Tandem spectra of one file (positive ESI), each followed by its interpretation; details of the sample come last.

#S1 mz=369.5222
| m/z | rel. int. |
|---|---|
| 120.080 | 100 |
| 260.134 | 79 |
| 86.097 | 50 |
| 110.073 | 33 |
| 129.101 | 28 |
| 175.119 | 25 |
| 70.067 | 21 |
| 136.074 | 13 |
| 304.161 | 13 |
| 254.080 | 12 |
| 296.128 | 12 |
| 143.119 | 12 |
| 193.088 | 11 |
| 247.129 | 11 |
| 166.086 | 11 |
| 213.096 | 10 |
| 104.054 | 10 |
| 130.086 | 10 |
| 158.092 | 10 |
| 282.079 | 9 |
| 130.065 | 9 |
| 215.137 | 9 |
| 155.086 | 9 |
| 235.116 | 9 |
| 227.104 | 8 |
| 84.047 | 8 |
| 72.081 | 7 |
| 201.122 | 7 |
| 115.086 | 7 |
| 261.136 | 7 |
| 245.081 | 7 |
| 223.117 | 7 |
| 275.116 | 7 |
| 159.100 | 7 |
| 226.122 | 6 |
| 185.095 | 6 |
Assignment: Low-mass fragments fit 158.092 C6H12N3O2+, 130.065 C9H8N+, 86.097 C5H12N+, 72.081 C4H10N+. RT = 207 s

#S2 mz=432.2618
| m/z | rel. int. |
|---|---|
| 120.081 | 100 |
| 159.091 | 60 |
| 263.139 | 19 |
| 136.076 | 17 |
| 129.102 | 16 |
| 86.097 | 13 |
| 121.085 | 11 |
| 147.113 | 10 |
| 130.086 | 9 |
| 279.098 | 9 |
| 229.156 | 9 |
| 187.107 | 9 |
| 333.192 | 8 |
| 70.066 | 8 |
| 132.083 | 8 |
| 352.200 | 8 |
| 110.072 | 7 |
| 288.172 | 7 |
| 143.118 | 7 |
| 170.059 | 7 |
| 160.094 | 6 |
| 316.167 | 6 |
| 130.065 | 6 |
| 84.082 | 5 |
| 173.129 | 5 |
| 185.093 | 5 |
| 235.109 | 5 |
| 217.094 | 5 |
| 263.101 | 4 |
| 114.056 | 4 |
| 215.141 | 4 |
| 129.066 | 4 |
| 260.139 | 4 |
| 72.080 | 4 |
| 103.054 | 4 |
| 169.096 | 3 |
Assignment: Low-mass fragments fit 159.091 C10H11N2+, 147.113 C6H15N2O2+, 143.118 C7H15N2O+, 130.086 C6H12NO2+, 130.065 C9H8N+. RT = 210 s

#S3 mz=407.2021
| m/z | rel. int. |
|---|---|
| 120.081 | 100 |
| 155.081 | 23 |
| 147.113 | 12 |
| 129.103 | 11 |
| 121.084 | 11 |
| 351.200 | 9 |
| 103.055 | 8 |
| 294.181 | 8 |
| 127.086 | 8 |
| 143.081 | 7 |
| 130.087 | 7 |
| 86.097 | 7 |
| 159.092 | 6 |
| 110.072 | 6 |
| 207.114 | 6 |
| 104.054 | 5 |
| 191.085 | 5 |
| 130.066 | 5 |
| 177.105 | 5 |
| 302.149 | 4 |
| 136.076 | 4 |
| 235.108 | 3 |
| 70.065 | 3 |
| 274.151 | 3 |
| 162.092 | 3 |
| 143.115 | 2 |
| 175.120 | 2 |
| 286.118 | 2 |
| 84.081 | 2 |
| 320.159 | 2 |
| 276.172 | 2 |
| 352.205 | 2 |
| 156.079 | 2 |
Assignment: Low-mass fragments fit 159.092 C10H11N2+, 155.081 C7H11N2O2+, 143.081 C6H11N2O2+, 130.087 C6H12NO2+. RT = 210 s

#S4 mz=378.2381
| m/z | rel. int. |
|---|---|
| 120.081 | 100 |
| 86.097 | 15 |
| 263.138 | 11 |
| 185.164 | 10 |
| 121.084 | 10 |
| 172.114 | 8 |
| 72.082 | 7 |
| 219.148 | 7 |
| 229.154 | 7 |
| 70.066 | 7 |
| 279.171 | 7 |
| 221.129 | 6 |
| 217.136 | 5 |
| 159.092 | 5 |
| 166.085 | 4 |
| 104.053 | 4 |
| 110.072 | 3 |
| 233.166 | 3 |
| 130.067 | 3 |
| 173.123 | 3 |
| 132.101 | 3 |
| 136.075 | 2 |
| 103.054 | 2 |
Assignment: Likely formula C20H31N3O4 ([M+H]+, ion C20H32N3O4+). RT = 209 s.
Fragment ions: 86.097: C5H12N+; 159.092: C10H11N2+; 185.164: C10H21N2O+; 219.148: C13H19N2O+; 221.129: C12H17N2O2+; 229.154: C11H21N2O3+; 263.138: C14H19N2O3+; 279.171: C15H23N2O3+
Possible structures for C20H31N3O4 [M+H]+ (probability): Phe-Val-Ile, CCC(C)C(NC(=O)C(NC(=O)C(N)Cc1ccccc1)C(C)C)C(=O)O (0.05); Phe-Leu-Val, CC(C)CC(NC(=O)C(N)Cc1ccccc1)C(=O)NC(C(=O)O)C(C)C (0.05); Phe-Ile-Val, CCC(C)C(NC(=O)C(N)Cc1ccccc1)C(=O)NC(C(=O)O)C(C)C (0.04); other (0.86)

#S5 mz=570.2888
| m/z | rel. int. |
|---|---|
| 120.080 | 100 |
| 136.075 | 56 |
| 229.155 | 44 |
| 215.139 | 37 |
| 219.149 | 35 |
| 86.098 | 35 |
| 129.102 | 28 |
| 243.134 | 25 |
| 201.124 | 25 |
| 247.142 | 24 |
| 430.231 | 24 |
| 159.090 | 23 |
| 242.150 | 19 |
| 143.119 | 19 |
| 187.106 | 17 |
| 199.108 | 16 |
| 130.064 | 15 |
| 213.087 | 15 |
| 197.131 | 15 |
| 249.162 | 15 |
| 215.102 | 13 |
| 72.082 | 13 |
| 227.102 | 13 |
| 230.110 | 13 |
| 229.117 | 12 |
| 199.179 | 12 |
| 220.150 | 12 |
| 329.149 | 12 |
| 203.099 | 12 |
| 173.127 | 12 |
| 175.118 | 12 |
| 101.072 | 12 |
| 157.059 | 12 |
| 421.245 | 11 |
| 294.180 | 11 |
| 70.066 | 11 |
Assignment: Low-mass fragments fit 130.064 C9H8N+, 101.072 C4H9N2O+. RT = 208 s

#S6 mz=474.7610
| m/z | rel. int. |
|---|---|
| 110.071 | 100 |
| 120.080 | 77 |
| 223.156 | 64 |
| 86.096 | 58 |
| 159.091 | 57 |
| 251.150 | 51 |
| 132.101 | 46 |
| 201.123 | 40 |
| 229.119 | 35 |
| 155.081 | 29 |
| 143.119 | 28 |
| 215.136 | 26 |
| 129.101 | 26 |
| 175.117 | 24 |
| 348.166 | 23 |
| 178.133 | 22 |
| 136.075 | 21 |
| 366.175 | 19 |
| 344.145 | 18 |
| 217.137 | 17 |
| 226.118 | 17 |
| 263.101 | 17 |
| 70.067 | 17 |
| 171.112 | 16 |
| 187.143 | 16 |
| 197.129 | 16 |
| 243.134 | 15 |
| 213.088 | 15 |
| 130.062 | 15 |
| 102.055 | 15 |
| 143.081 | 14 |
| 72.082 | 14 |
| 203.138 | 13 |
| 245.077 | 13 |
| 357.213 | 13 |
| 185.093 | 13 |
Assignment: Low-mass fragments fit 110.071 C5H8N3+, 102.055 C4H8NO2+, 86.096 C5H12N+. RT = 209 s

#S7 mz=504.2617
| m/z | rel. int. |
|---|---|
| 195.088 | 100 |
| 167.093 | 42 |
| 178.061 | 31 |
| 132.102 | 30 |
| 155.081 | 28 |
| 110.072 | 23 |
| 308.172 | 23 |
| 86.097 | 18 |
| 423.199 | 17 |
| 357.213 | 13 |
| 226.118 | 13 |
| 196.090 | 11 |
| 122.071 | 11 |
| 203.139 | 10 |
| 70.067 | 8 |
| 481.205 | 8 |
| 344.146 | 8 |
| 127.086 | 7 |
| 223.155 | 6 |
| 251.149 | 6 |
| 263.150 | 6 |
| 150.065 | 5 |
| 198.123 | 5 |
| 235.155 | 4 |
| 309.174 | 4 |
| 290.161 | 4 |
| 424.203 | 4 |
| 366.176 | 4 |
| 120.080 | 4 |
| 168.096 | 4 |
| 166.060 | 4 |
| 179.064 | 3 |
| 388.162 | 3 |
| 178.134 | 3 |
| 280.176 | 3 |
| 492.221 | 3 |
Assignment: Low-mass fragments fit 167.093 C7H11N4O+, 127.086 C6H11N2O+, 122.071 C6H8N3+. RT = 210 s

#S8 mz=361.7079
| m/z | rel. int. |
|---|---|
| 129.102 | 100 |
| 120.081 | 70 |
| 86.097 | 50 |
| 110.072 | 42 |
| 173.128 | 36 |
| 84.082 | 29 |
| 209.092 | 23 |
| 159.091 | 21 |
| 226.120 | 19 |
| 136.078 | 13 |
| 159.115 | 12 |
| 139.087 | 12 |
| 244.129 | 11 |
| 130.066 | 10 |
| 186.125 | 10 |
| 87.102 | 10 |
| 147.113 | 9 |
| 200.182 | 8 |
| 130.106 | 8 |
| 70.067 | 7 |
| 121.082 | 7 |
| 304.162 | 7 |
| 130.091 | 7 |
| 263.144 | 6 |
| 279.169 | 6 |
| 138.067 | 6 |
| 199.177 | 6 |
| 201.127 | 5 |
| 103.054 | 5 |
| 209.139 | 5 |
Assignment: Low-mass fragments fit 159.091 C10H11N2+, 147.113 C6H15N2O2+, 139.087 C7H11N2O+, 130.066 C9H8N+, 103.054 C8H7+. RT = 209 s

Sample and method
Sample origin: Mus musculus
Acquired on: impact
Method: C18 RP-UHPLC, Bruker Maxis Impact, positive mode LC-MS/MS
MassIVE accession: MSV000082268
